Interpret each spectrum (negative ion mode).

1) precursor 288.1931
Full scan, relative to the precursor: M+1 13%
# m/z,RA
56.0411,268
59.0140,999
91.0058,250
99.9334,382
Tentative composition C13H26N3O4-. Confidence 0.62. RT = 408 s Energy setting: 77.
Peaks:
  59.0140 C2H3O2-

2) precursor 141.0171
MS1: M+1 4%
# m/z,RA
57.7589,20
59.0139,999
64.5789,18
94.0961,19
Composition C4H6NaO4-; not identified further. This ion alone may not settle the call. Confidence 0.90. RT = 410 s Energy setting: 77.
Peaks:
  59.0139 C2H3O2- (loss of C2H3NaO2)

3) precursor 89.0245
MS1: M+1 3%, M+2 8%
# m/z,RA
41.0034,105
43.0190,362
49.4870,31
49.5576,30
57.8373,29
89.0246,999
Composition C3H5O3-; not identified further. Confidence 1.00. RT = 411 s Energy setting: 77.
Peaks:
  89.0246 C3H5O3- precursor
  43.0190 C2H3O- (loss of CH2O2)
  41.0034 C2HO- (loss of CH4O2)

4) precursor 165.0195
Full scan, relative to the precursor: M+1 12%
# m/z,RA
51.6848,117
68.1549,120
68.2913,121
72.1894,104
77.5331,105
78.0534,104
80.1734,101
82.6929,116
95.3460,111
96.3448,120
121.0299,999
Composition C8H5O4-; not identified further. This scan alone may not settle the call. Much of the strong signal is not assigned to this ion. RT = 407 s Energy setting: 77.

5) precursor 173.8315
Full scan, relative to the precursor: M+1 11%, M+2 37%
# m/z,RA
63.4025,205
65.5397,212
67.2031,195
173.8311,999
Reads as inorganic or metal-containing ion. This scan alone may not settle the call. Confidence 0.78. RT = 413 s Energy setting: 77.

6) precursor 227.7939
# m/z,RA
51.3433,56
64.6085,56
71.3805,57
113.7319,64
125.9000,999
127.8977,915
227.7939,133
Reads as inorganic or metal-containing ion. This scan alone may not settle the call. Confidence 0.78. RT = 412 s Energy setting: 77.

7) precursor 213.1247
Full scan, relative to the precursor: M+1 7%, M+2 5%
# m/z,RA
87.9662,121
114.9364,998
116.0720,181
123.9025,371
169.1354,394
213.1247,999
Tentative composition C10H17N2O3-. This scan alone may not settle the call. RT = 409 s Energy setting: 77.

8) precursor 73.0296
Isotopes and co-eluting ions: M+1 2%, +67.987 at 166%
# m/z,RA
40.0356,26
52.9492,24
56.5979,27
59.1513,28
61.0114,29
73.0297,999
Composition C3H5O2-; not identified further. RT = 408 s Energy setting: 77.

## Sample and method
MS platform: Thermo Orbitrap Exploris 240
Preparation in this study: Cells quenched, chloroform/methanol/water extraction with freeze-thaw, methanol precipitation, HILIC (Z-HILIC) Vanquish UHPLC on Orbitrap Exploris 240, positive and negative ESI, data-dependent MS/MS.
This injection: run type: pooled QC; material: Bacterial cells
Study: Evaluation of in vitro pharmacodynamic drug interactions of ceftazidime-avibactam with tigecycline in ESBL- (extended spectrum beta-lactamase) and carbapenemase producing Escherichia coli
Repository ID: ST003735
